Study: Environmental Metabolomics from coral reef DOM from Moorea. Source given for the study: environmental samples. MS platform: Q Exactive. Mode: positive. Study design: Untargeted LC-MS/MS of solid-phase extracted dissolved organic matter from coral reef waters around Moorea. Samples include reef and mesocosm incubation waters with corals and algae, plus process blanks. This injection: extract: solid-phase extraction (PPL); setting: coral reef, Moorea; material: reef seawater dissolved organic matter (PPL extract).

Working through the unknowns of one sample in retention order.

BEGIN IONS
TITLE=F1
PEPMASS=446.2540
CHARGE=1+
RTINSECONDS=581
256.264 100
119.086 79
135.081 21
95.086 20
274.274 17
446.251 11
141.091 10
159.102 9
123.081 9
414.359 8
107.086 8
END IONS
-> Ion C25H36NO6+, likely [M+NH4]+ of C25H32O6; structure open. A better scan would help confirm this. Estimated probability 0.83.
Peak formulas, by exact mass: 95.086 = C7H11+; 107.086 = C8H11+; 119.086 = C9H11+; 123.081 = C8H11O+; 135.081 = C9H11O+; 141.091 = C8H13O2+; 159.102 = C8H15O3+; 446.251 = C25H36NO6+ (precursor)
Possible structures for C25H32O6 [M+NH4]+ (probability): 0.12 Cc1ccc(C2OC(C(O)CO)C3OC(c4ccc(C)c(C)c4)OC(C)C3O2)cc1C; 0.08 Cc1ccc(C2OC3COC(c4ccc(C(C)C)cc4)OC3C(C(O)CO)O2)cc1C; 0.05 Cc1ccc(C2OCC3OC(c4ccc(C(C)C)cc4)OC(C(O)CO)C3O2)cc1C; 0.75 other

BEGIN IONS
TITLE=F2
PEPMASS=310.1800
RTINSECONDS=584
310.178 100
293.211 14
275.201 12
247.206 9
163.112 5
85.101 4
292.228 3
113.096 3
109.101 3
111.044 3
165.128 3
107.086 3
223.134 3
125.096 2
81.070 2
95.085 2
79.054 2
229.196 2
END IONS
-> Small ions: 165.128 C11H17O+, 163.112 C11H15O+, 125.096 C8H13O+, 113.096 C7H13O+, 111.044 C6H7O2+, 109.101 C8H13+, 107.086 C8H11+, 95.085 C7H11+, 85.101 C6H13+, 81.070 C6H9+, 79.054 C6H7+. Formula: undetermined. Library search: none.

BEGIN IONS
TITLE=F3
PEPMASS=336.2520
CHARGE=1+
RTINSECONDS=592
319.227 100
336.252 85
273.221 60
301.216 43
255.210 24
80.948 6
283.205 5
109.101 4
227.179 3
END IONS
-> Tentatively Isosteviol, CC12CCC3C(CCC4C(C)(C(=O)O)CCCC34C)(CC1=O)C2 (C20H30O3, [M+NH4]+). Estimated probability 0.61.
Peak formulas, by exact mass: 255.210 = C19H27+ loss of CH7NO3; 273.221 = C19H29O+ loss of CH5NO2; 283.205 = C20H27O+ loss of 2 H2O + NH3; 301.216 = C20H29O2+ loss of H2O + NH3; 319.227 = C20H31O3+ loss of NH3; 336.252 = C20H34NO3+ (precursor)
Possible structures for C20H30O3 [M+NH4]+ (probability): 0.61 Isosteviol, CC12CCC3C(CCC4C(C)(C(=O)O)CCCC34C)(CC1=O)C2; 0.39 other

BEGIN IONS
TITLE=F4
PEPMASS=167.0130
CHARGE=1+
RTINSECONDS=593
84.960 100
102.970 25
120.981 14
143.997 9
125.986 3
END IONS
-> Reads as inorganic or metal-containing ion. Estimated probability 0.80.

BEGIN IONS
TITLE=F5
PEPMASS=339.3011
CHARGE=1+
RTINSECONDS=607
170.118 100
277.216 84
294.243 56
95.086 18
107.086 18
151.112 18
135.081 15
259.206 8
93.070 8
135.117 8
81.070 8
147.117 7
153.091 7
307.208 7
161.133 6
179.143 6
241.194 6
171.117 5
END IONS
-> Precursor loses C2H7N to 294.243. Small ions: 170.118 C9H16NO2+, 161.133 C12H17+, 147.117 C11H15+, 135.117 C10H15+, 135.081 C9H11O+, 107.086 C8H11+, 95.086 C7H11+, 93.070 C7H9+, 81.070 C6H9+. Formula candidates: C20H39N2O2+ 0.25. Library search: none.

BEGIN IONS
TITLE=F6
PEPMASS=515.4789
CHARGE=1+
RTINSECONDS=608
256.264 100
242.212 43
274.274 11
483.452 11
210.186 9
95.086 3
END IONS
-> Best ion formula, uncertain: C30H63N2O4+. Estimated probability 0.84.
Peak formulas, by exact mass: 210.186 = C13H24NO+; 242.212 = C14H28NO2+; 256.264 = C16H34NO+; 274.274 = C16H36NO2+; 483.452 = C29H59N2O3+ loss of CH4O

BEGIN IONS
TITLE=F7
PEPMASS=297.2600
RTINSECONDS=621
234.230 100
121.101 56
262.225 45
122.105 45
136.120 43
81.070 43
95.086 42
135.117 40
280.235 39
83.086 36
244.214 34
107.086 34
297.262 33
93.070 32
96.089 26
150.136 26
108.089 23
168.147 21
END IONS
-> Small ions: 95.086 C7H11+, 93.070 C7H9+, 83.086 C6H11+, 81.070 C6H9+. Formula: undetermined. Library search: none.

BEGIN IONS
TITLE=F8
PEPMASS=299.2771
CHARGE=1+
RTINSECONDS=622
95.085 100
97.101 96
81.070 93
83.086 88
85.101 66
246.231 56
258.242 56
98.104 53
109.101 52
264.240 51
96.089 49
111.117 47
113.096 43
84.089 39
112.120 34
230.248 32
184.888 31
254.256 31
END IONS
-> Best ion formula, uncertain: C18H36NO2+. The selected precursor is its M+1 isotope peak. Estimated probability 0.64.

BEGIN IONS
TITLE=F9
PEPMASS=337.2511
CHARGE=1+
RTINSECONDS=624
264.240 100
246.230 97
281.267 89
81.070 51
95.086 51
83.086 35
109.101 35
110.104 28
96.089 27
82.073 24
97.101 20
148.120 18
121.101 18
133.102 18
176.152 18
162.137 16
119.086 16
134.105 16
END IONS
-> Small ions: 133.102 C10H13+, 121.101 C9H13+, 119.086 C9H11+, 109.101 C8H13+, 97.101 C7H13+, 95.086 C7H11+, 83.086 C6H11+, 81.070 C6H9+. Formula: undetermined. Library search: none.

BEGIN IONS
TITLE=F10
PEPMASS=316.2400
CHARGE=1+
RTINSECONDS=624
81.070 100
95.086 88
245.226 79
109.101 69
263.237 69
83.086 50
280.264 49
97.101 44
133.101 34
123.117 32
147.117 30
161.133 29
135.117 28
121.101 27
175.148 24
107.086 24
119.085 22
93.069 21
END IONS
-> Precursor loses HCl to 280.264. Small ions: 161.133 C12H17+, 147.117 C11H15+, 135.117 C10H15+, 133.101 C10H13+, 123.117 C9H15+, 121.101 C9H13+, 119.085 C9H11+, 109.101 C8H13+, 107.086 C8H11+, 97.101 C7H13+, 95.086 C7H11+, 93.069 C7H9+, 83.086 C6H11+, 81.070 C6H9+. Formula: undetermined. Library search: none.

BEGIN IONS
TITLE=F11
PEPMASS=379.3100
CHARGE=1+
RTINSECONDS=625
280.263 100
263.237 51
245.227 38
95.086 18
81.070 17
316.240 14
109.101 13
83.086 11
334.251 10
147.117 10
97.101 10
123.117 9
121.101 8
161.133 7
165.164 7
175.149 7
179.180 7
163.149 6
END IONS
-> Small ions: 165.164 C12H21+, 163.149 C12H19+, 161.133 C12H17+, 147.117 C11H15+, 123.117 C9H15+, 121.101 C9H13+, 109.101 C8H13+, 97.101 C7H13+, 95.086 C7H11+, 83.086 C6H11+, 81.070 C6H9+. Formula: undetermined. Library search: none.

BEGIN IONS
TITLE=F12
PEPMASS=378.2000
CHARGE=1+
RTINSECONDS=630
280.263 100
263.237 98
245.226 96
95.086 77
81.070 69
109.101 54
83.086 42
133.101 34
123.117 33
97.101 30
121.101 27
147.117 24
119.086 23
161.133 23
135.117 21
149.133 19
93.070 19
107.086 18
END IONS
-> Small ions: 161.133 C12H17+, 149.133 C11H17+, 147.117 C11H15+, 135.117 C10H15+, 133.101 C10H13+, 123.117 C9H15+, 121.101 C9H13+, 119.086 C9H11+, 109.101 C8H13+, 107.086 C8H11+, 97.101 C7H13+, 95.086 C7H11+, 93.070 C7H9+, 83.086 C6H11+, 81.070 C6H9+. Formula: undetermined. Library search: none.

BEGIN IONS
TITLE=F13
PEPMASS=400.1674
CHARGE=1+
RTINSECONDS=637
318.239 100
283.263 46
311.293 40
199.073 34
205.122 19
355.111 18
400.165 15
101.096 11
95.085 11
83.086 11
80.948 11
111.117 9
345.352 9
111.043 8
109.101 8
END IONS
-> Precursor loses C2H7N to 355.111. Small ions: 111.117 C8H15+, 109.101 C8H13+, 95.085 C7H11+, 83.086 C6H11+. Formula: undetermined. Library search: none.

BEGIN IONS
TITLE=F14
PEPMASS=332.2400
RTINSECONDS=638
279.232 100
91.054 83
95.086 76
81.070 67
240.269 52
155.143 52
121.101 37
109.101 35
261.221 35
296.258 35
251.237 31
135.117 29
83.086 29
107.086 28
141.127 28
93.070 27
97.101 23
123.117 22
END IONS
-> Small ions: 135.117 C10H15+, 123.117 C9H15+, 121.101 C9H13+, 109.101 C8H13+, 107.086 C8H11+, 97.101 C7H13+, 95.086 C7H11+, 93.070 C7H9+, 91.054 C7H7+, 83.086 C6H11+, 81.070 C6H9+. Formula: undetermined. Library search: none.

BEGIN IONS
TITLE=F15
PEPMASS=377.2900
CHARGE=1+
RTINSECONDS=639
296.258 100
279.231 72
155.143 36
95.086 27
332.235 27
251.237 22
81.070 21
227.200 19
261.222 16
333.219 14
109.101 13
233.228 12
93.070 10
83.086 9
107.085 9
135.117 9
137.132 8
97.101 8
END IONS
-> Best ion formula, uncertain: C20H41O6+. Another ion of the same compound would help confirm this. Estimated probability 0.65.
Peak formulas, by exact mass: 81.070 = C6H9+; 83.086 = C6H11+; 93.070 = C7H9+; 95.086 = C7H11+; 97.101 = C7H13+; 107.085 = C8H11+; 109.101 = C8H13+; 135.117 = C10H15+; 137.132 = C10H17+; 155.143 = C10H19O+; 227.200 = C14H27O2+; 233.228 = C17H29+; 251.237 = C17H31O+; 261.222 = C18H29O+; 279.231 = C18H31O2+ loss of C2H10O4
